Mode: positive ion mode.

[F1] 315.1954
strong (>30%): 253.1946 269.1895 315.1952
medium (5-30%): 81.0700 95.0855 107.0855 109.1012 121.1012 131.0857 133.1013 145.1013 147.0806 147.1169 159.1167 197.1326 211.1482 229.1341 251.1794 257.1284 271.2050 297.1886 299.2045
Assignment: Mass differences fit CO2 to 271.2050, CH2O2 to 269.1895, CH2O2 + H2O to 251.1794. Low-mass fragments fit 159.1167 C12H15+, 147.1169 C11H15+, 145.1013 C11H13+, 133.1013 C10H13+, 131.0857 C10H11+, 121.1012 C9H13+, 109.1012 C8H13+, 107.0855 C8H11+, 95.0855 C7H11+, 81.0700 C6H9+. RT = 3.3 min

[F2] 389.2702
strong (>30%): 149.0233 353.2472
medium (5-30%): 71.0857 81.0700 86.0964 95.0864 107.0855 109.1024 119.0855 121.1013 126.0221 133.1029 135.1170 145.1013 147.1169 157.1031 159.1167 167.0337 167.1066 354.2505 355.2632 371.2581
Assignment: Low-mass fragments fit 159.1167 C12H15+, 147.1169 C11H15+, 145.1013 C11H13+, 135.1170 C10H15+, 121.1013 C9H13+, 119.0855 C9H11+, 107.0855 C8H11+, 95.0864 C7H11+, 86.0964 C5H12N+, 81.0700 C6H9+, 71.0857 C5H11+. Commonly read as 86.0964 (leucine or isoleucine immonium), though other structures fit. RT = 3.3 min

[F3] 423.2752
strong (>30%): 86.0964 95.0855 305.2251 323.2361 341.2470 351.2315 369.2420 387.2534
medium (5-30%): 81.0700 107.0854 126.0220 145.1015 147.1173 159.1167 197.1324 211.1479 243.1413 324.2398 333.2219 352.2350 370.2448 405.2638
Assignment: Ranked ion formulas (unconfirmed): C25H35N4O2+ (87% of fragment height). Mass differences fit H2O to 405.2638, 2 H2O to 387.2534. Low-mass fragments fit 159.1167 C12H15+, 147.1173 C11H15+, 145.1015 C11H13+, 107.0854 C8H11+, 95.0855 C7H11+, 86.0964 C5H12N+, 81.0700 C6H9+. Commonly read as 86.0964 (leucine or isoleucine immonium), though other structures fit. RT = 3.3 min

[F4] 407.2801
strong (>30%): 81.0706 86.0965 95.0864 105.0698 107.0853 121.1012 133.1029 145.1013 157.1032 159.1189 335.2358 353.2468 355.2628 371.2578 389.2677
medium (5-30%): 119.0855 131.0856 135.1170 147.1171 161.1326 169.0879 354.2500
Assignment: Mass differences fit 2 H2O to 371.2578. Low-mass fragments fit 161.1326 C12H17+, 147.1171 C11H15+, 145.1013 C11H13+, 135.1170 C10H15+, 131.0856 C10H11+, 121.1012 C9H13+, 119.0855 C9H11+, 107.0853 C8H11+, 105.0698 C8H9+, 95.0864 C7H11+, 86.0965 C5H12N+, 81.0706 C6H9+. Commonly read as 86.0965 (leucine or isoleucine immonium), though other structures fit. RT = 3.3 min

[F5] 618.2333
strong (>30%): 148.0040
medium (5-30%): 70.0654 [C4H8N+] 72.0810 [C4H10N+] 86.0965 [C5H12N+] 120.0808 [C8H10N+] 395.2560 396.2592 484.2490 502.2591 520.2709 [C26H43NNaO6S+ (loss of H2O4S)] 521.2740 538.2805 [C26H45NNaO7S+ (loss of SO3)]
weak (<5%): 136.0776 169.1337 197.1290 231.1526 337.2521 359.2350 377.2512 413.2738 485.2533 503.2638
Assignment: [M+Na]+ of C26H45NO10S2; a weak lead is 3-Sulfocholyltaurine, CC(CCC(=O)NCCS(=O)(=O)O)C1CCC2C3C(O)CC4CC(OS(=O)(=O)O)CCC4(C)C3CC(O)C12C or something close to it. Class: Steroids and steroid derivatives. RT = 3.4 min.
Candidates for C26H45NO10S2 [M+Na]+, with the chance of each: 3-Sulfocholyltaurine, CC(CCC(=O)NCCS(=O)(=O)O)C1CCC2C3C(O)CC4CC(OS(=O)(=O)O)CCC4(C)C3CC(O)C12C: 0.14; CC(CCC(=O)NCCS(=O)(=O)O)C1CCC2C3C(OS(=O)(=O)O)CC4CC(O)CCC4(C)C3CC(O)C12C: 0.09; CC(CCC(=O)NCCS(=O)(=O)O)C1CCC2C3C(OS(=O)(=O)O)C(O)C4CC(O)CCC4(C)C3CCC12C: 0.07; other: 0.70

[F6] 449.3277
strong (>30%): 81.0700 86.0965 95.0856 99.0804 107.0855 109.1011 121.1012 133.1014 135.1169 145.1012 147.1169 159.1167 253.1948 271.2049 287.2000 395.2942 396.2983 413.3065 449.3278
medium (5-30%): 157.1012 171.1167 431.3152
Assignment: Ranked ion formulas (unconfirmed): C28H41N4O+ (95% of fragment height). Mass differences fit 2 H2O to 413.3065. Low-mass fragments fit 171.1167 C13H15+, 159.1167 C12H15+, 157.1012 C12H13+, 147.1169 C11H15+, 145.1012 C11H13+, 135.1169 C10H15+, 133.1014 C10H13+, 121.1012 C9H13+, 109.1011 C8H13+, 107.0855 C8H11+, 95.0856 C7H11+, 86.0965 C5H12N+, 81.0700 C6H9+. Commonly read as 86.0965 (leucine or isoleucine immonium), though other structures fit. RT = 3.4 min

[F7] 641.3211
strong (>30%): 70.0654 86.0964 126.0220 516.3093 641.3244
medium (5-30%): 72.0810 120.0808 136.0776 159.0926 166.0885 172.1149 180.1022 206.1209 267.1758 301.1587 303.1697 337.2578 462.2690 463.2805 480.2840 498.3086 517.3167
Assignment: Low-mass fragments fit 120.0808 C8H10N+, 86.0964 C5H12N+, 72.0810 C4H10N+, 70.0654 C4H8N+. Commonly read as 120.0808 (phenylalanine immonium), 86.0964 (leucine or isoleucine immonium), 70.0654 (proline immonium), though other structures fit. RT = 3.5 min

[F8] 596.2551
strong (>30%): 126.0220 [C2H8NO3S+] 209.1324 [C16H17+] 227.1429 [C16H19O+] 319.2412 [C24H31+] 337.2517 [C24H33O+] 462.2670 [C22H40NO9+] 463.2703
medium (5-30%): 107.0854 [C8H11+] 145.1012 [C11H13+] 157.1010 [C12H13+] 159.1166 [C12H15+] 185.1325 [C14H17+] 199.1481 [C15H19+] 208.0637 [C7H14NO4S+] 211.1482 [C16H19+] 213.1636 [C16H21+] 225.1636 [C17H21+] 227.1781 [C17H23+] 241.1948 [C18H25+] 320.2445 338.2549 480.2773 [C22H42NO10+]
Assignment: [M+H]+ of C26H45NO10S2; a weak lead is 3-Sulfocholyltaurine, CC(CCC(=O)NCCS(=O)(=O)O)C1CCC2C3C(O)CC4CC(OS(=O)(=O)O)CCC4(C)C3CC(O)C12C or something close to it. RT = 3.5 min.
Candidates for C26H45NO10S2 [M+H]+, with the chance of each: 3-Sulfocholyltaurine, CC(CCC(=O)NCCS(=O)(=O)O)C1CCC2C3C(O)CC4CC(OS(=O)(=O)O)CCC4(C)C3CC(O)C12C: 0.40; CC(CCC(=O)NCCS(=O)(=O)O)C1CCC2C3C(OS(=O)(=O)O)CC4CC(O)CCC4(C)C3CC(O)C12C: 0.13; CC(CCC(=O)NCCS(=O)(=O)O)C1CCC2C3C(OS(=O)(=O)O)C(O)C4CC(O)CCC4(C)C3CCC12C: 0.06; other: 0.41

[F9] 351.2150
strong (>30%): 211.1482 257.1893 269.1891 287.2043 303.1944 305.2095 315.1949 333.2047
medium (5-30%): 81.0699 95.0854 107.0855 109.1011 121.1013 126.0220 133.1012 145.1012 147.1167 159.1167 209.1335 289.2200 304.1978 334.2144
Assignment: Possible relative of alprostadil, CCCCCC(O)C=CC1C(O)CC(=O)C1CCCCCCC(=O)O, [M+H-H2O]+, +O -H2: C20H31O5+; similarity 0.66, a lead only. Ranked ion formulas (unconfirmed): C20H31O5+ (76% of fragment height). Assuming C20H31O5+: peaks explained: 333.2047 C20H29O4+, 315.1949 C20H27O3+, 305.2095 C19H29O3+, 303.1944 C19H27O3+, 269.1891 C19H25O+, 257.1893 C18H25O+, 159.1167 C12H15+, 147.1167 C11H15+, 145.1012 C11H13+, 133.1012 C10H13+, 121.1013 C9H13+, 109.1011 C8H13+, 107.0855 C8H11+, 95.0854 C7H11+, 81.0699 C6H9+. Mass differences fit H2O to 333.2047, 2 H2O to 315.1949, CH2O2 to 305.2095. RT = 3.5 min

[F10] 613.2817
strong (>30%): 126.0220 [C2H8NO3S+] 337.2518 462.2672 [C22H40NO9+] 463.2706 480.2779 [C22H42NO10+]
medium (5-30%): 159.1167 [C12H15+] 199.1483 [C15H19+] 208.0638 [C7H14NO4S+] 209.1325 213.1638 [C16H21+] 227.1429 [C16H19O+] 227.1783 [C17H23+] 319.2413 320.2447 338.2550 464.2669 481.2808 498.2885 [C23H48NO6S2+] 499.2921 516.2990 [C26H46NO7S+ (loss of H3NO3S)]
weak (<5%): 86.0964 [C5H12N+] 241.1946 [C18H25+]
Assignment: [M+NH4]+ of C26H45NO10S2; a weak lead is 3-Sulfocholyltaurine, CC(CCC(=O)NCCS(=O)(=O)O)C1CCC2C3C(O)CC4CC(OS(=O)(=O)O)CCC4(C)C3CC(O)C12C or something close to it. RT = 3.6 min.
Candidates for C26H45NO10S2 [M+NH4]+, with the chance of each: 3-Sulfocholyltaurine, CC(CCC(=O)NCCS(=O)(=O)O)C1CCC2C3C(O)CC4CC(OS(=O)(=O)O)CCC4(C)C3CC(O)C12C: 0.28; CC(CCC(=O)NCCS(=O)(=O)O)C1CCC2C3C(OS(=O)(=O)O)CC4CC(O)CCC4(C)C3CC(O)C12C: 0.14; CC(CCC(=O)NCCS(=O)(=O)O)C1CCC2C3C(O)CC4CC(O)CCC4(C)C3CC(OS(=O)(=O)O)C12C (in silico): 0.03; other: 0.55

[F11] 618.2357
strong (>30%): 148.0040
medium (5-30%): 70.0654 [C4H8N+] 72.0810 [C4H10N+] 86.0965 [C5H12N+] 126.0236 180.1021 [C10H14NO2+] 395.2548 396.2607 484.2490 502.2604 520.2703 [C26H43NNaO6S+ (loss of H2O4S)] 521.2724
weak (<5%): 93.0703 103.0402 120.0822 184.0746 337.2572 359.2399 377.2509 485.2603 503.2705 538.2911
Assignment: [M+Na]+ of C26H45NO10S2; a weak lead is 3-Sulfocholyltaurine, CC(CCC(=O)NCCS(=O)(=O)O)C1CCC2C3C(O)CC4CC(OS(=O)(=O)O)CCC4(C)C3CC(O)C12C or something close to it. Class: Steroids and steroid derivatives. RT = 3.6 min.
Candidates for C26H45NO10S2 [M+Na]+, with the chance of each: 3-Sulfocholyltaurine, CC(CCC(=O)NCCS(=O)(=O)O)C1CCC2C3C(O)CC4CC(OS(=O)(=O)O)CCC4(C)C3CC(O)C12C: 0.13; CC(CCC(=O)NCCS(=O)(=O)O)C1CCC2C3C(OS(=O)(=O)O)CC4CC(O)CCC4(C)C3CC(O)C12C: 0.09; CC(CCC(=O)NCCS(=O)(=O)O)C1CCC2C3C(OS(=O)(=O)O)C(O)C4CC(O)CCC4(C)C3CCC12C: 0.07; other: 0.71

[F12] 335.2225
strong (>30%): 81.0700 [C6H9+] 93.0699 [C7H9+] 95.0855 [C7H11+] 105.0700 [C8H9+] 107.0855 [C8H11+] 109.1012 [C8H13+] 119.0856 [C9H11+] 121.1027 131.0858 [C10H11+] 133.1013 [C10H13+] 135.1169 [C10H15+] 145.1012 [C11H13+] 147.1168 [C11H15+] 159.1189 173.1326 [C13H17+] 187.1486 [C14H19+] 227.1437 253.1945 [C19H25+ (loss of CH6O4)] 271.1733 271.2096 289.2199 317.2170
Assignment: Ion C20H31O4+, likely [M+H]+ of C20H30O4; structure open. RT = 3.7 min.
Candidates for C20H30O4 [M+H]+, with the chance of each: C=CC1(C)CC(O)C2(CCC3C(C)(C(=O)O)CCCC3(C)C2=O)C1: 0.23; CC1(C(=O)O)CCCC2(C)C3CCC4CC3(CCC12)CC4C(=O)O: 0.09; Agathic acid, C=C1CCC2C(C)(C(=O)O)CCCC2(C)C1CCC(C)=CC(=O)O: 0.07; other: 0.61

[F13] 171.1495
strong (>30%): 72.0446 [C3H6NO+ (loss of C6H13N)] 89.0709 [C3H9N2O+ (loss of C6H10)] 171.1491 [precursor]
medium (5-30%): 55.0547 [C4H7+] 67.0551 [C5H7+] 83.0856 [C6H11+ (loss of C3H8N2O)] 86.0973 [C5H12N+ (loss of C4H7NO)] 109.1025 122.0192 130.9679 132.0055 148.9772 150.0163
weak (<5%): 69.0707 [C5H9+] 81.0704 90.0747 93.0705 97.1021 [C7H13+ (loss of C2H6N2O)] 107.0862 107.9517 111.0816 150.0034
Assignment: [M+H]+ of C9H18N2O; best candidate, uncertain: 3-Cyclohexyl-1,1-dimethylurea, CN(C)C(=O)NC1CCCCC1. RT = 3.7 min.
Candidates for C9H18N2O [M+H]+, with the chance of each: 3-Cyclohexyl-1,1-dimethylurea, CN(C)C(=O)NC1CCCCC1: 0.62; other: 0.38

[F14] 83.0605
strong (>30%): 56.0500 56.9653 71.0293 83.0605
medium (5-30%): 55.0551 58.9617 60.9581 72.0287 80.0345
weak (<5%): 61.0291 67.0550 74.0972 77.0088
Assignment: Composition C4H7N2+; not identified further. This scan alone may not settle the call. Much of the strong signal is not assigned to this ion. RT = 3.8 min

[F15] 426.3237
strong (>30%): 165.0910 [C10H13O2+] 355.2628 [C24H35O2+ (loss of H9NO3)] 373.2736 [C24H37O3+ (loss of 2 H2O + NH3)] 374.2769
medium (5-30%): 95.0855 [C7H11+] 107.0856 [C8H11+] 109.1013 [C8H13+] 119.0856 [C9H11+] 121.1013 [C9H13+] 133.1012 [C10H13+] 145.1013 [C11H13+] 147.1170 [C11H15+] 159.1167 [C12H15+] 161.1324 [C12H17+] 199.1485 [C15H19+] 213.1641 [C16H21+] 247.1690 261.1841 337.2515 [C24H33O+ (loss of H11NO4)] 353.2471 354.2501 356.2662
Assignment: [M+NH4]+ of C24H40O5; best candidate, uncertain: Muricholic acid, CC(CCC(=O)O)C1CCC2C3C(O)C(O)C4CC(O)CCC4(C)C3CCC12C. Class: Steroids and steroid derivatives. This scan alone may not settle the call. RT = 3.8 min.
Candidates for C24H40O5 [M+NH4]+, with the chance of each: Muricholic acid, CC(CCC(=O)O)C1CCC2C3C(O)C(O)C4CC(O)CCC4(C)C3CCC12C: 0.68; CC(CCC(=O)O)C1CCC2C3C(O)CC4CC(O)CCC4(C)C3C(O)CC12C: 0.04; other: 0.28

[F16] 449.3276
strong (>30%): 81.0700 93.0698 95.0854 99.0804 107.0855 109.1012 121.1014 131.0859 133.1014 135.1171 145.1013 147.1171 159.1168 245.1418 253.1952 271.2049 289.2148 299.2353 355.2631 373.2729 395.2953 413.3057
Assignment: Mass differences fit 2 H2O to 413.3057, 3 H2O to 395.2953. Low-mass fragments fit 159.1168 C12H15+, 147.1171 C11H15+, 145.1013 C11H13+, 135.1171 C10H15+, 133.1014 C10H13+, 131.0859 C10H11+, 121.1014 C9H13+, 109.1012 C8H13+, 107.0855 C8H11+, 95.0854 C7H11+, 93.0698 C7H9+, 81.0700 C6H9+. RT = 3.8 min

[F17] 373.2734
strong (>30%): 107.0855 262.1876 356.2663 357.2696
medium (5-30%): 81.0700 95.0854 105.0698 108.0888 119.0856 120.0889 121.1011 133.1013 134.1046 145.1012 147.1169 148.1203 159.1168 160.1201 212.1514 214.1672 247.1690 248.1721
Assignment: Tentative composition C24H37O3+. May be an in-source fragment. Much of the strong signal is not assigned to this ion. RT = 3.9 min

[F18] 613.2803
strong (>30%): 126.0221 [C2H8NO3S+] 180.1020 [C10H14NO2+] 337.2519 462.2672 [C22H40NO9+] 463.2711 480.2781
medium (5-30%): 159.1170 [C12H15+] 181.1057 199.1487 [C15H19+] 208.0638 [C7H14NO4S+] 209.1325 213.1636 [C16H21+] 227.1432 [C16H19O+] 227.1826 [C14H27S+] 241.1946 [C18H25+] 319.2414 320.2448 338.2556 464.2696 481.2809 498.2896 [C23H48NO6S2+] 516.2982 [C26H46NO7S+ (loss of H3NO3S)]
Assignment: [M+NH4]+ of C26H45NO10S2; a weak lead is 3-Sulfocholyltaurine, CC(CCC(=O)NCCS(=O)(=O)O)C1CCC2C3C(O)CC4CC(OS(=O)(=O)O)CCC4(C)C3CC(O)C12C or something close to it. RT = 3.9 min.
Candidates for C26H45NO10S2 [M+NH4]+, with the chance of each: 3-Sulfocholyltaurine, CC(CCC(=O)NCCS(=O)(=O)O)C1CCC2C3C(O)CC4CC(OS(=O)(=O)O)CCC4(C)C3CC(O)C12C: 0.28; CC(CCC(=O)NCCS(=O)(=O)O)C1CCC2C3C(OS(=O)(=O)O)CC4CC(O)CCC4(C)C3CC(O)C12C: 0.14; CC(CCC(=O)NCCS(=O)(=O)O)C1CCC2C3C(O)CC4CC(O)CCC4(C)C3CC(OS(=O)(=O)O)C12C (in silico): 0.03; other: 0.55

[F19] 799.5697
strong (>30%): 355.2628 [C24H35O2+] 373.2733 [C24H37O3+]
medium (5-30%): 81.0699 [C6H9+] 135.1168 [C10H15+] 145.1012 [C11H13+] 147.1168 [C11H15+] 159.1167 [C12H15+] 161.1323 [C12H17+] 173.1324 [C13H17+] 207.1379 [C13H19O2+] 213.1637 [C16H21+] 319.2415 [C24H31+] 337.2517 [C24H33O+] 356.2660 374.2768
weak (<5%): 95.0854 [C7H11+] 109.1012 [C8H13+] 121.1013 133.1012 [C10H13+] 185.1326 199.1482 [C15H19+] 338.2550
Assignment: Tentative composition C48H79O9+. Another ion of the same compound would help confirm this. RT = 4.0 min

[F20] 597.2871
strong (>30%): 126.0220 [C2H8NO3S+] 464.2829 [C22H42NO9+] 465.2862
medium (5-30%): 107.0856 [C8H11+] 121.1012 [C9H13+] 135.1169 [C10H15+] 147.1169 [C11H15+] 149.1326 [C11H17+] 159.1167 [C12H15+] 161.1324 [C12H17+] 175.1482 [C13H19+] 201.1640 [C15H21+] 208.0638 [C7H14NO4S+] 209.1326 215.1794 [C16H23+] 321.2564 337.2517 338.2550 [C16H36NO6+] 339.2673 [C24H35O+] 462.2673 [C22H40NO9+] 463.2713 [C23H43O7S+] 482.2935
Assignment: [M+NH4]+ of C26H45NO9S2; probably Taurochenodeoxycholic acid 3-sulfate, CC(CCC(=O)NCCS(=O)(=O)O)C1CCC2C3C(O)CC4CC(OS(=O)(=O)O)CCC4(C)C3CCC12C or a near isomer. RT = 4.0 min.
Candidates for C26H45NO9S2 [M+NH4]+, with the chance of each: Taurochenodeoxycholic acid 3-sulfate, CC(CCC(=O)NCCS(=O)(=O)O)C1CCC2C3C(O)CC4CC(OS(=O)(=O)O)CCC4(C)C3CCC12C: 0.38; Taurochenodeoxycholic acid 7-sulfate, CC(CCC(=O)NCCS(=O)(=O)O)C1CCC2C3C(OS(=O)(=O)O)CC4CC(O)CCC4(C)C3CCC12C: 0.12; taurodeoxycholic acid 3-sulfate, CC(CCC(=O)NCCS(=O)(=O)O)C1CCC2C3CCC4CC(OS(=O)(=O)O)CCC4(C)C3CC(O)C12C: 0.09; other: 0.41

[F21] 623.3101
strong (>30%): 148.0758 [C9H10NO+] 166.0885 208.0969 [C11H14NO3+] 273.1591 [C16H21N2O2+] 299.1382 [C17H19N2O3+] 301.1534 [C17H21N2O3+] 305.1485 [C16H21N2O4+] 333.1801 [C18H25N2O4+] 468.2126 [C25H30N3O6+]
medium (5-30%): 138.0915 [C8H12NO+] 150.0915 [C9H12NO+] 180.1020 [C10H14NO2+] 291.1704 [C16H23N2O3+] 302.1583 414.1793 [C25H24N3O3+] 464.2208 469.2158 498.2209 [C26H32N3O7+] 499.2239 [C30H31N2O5+] 587.2870 [C33H39N4O6+ (loss of 2 H2O)] 605.2957 [C33H41N4O7+ (loss of H2O)] 623.3055 [precursor]
Assignment: Ion C33H43N4O8+, likely [M+H]+ of C33H42N4O8; structure open. RT = 4.1 min

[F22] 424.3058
strong (>30%): 335.2362 [C24H31O+ (loss of H11NO4)] 353.2472 [C24H33O2+ (loss of H9NO3)] 354.2506 355.2626 371.2578 [C24H35O3+ (loss of 2 H2O + NH3)] 372.2611 389.2684 [C24H37O4+ (loss of H2O + NH3)]
medium (5-30%): 95.0854 [C7H11+] 145.1013 [C11H13+] 147.1167 [C11H15+] 159.1167 [C12H15+] 161.1324 [C12H17+] 199.1484 [C15H19+] 213.1638 [C16H21+] 227.1428 [C16H19O+] 245.1532 271.1683 317.2259 337.2515 373.2730 390.2719 407.2794 [C24H39O5+ (loss of NH3)]
Assignment: [M+NH4]+ of C24H38O5; probably 3-alpha-7-beta-12-keto, CC(CCC(=O)O)C1CCC2C3C(O)CC4CC(O)CCC4(C)C3CC(=O)C12C or a near isomer. RT = 4.1 min.
Candidates for C24H38O5 [M+NH4]+, with the chance of each: 3-alpha-7-beta-12-keto, CC(CCC(=O)O)C1CCC2C3C(O)CC4CC(O)CCC4(C)C3CC(=O)C12C: 0.47; CC(CCC(=O)O)C1CCC2C3C(=O)CC4CC(O)CCC4(C)C3C(O)CC12C: 0.06; CC(CCC(=O)O)C1CCC2C3CCC4CC(O)CC(=O)C4(C)C3CC(O)C12C: 0.05; CC(CCC(=O)O)C1CCC2C3C(=O)C(O)C4CC(O)CCC4(C)C3CCC12C: 0.04; CC(CCC(=O)O)C1CCC2C3OC(=O)CC4CC(O)CCC4(C)C3CCC12C: 0.03; other: 0.35

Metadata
Species: Mus musculus
Mass spectrometer: Q-Exactive
Preparation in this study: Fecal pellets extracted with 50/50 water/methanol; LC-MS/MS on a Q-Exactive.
Run details: setting: In chamber; extract: 50/50 water/methanol; time: collection 5; latitude and longitude as deposited: 32.84 N, 117.26 W; dose: 6 weeks; treatment: intermittent hypoxia (IHH); cage: 6; genotype: LDLR knockout; material: feces; medium: high-fat diet
Project: Mouse Fecal Metabolites
MassIVE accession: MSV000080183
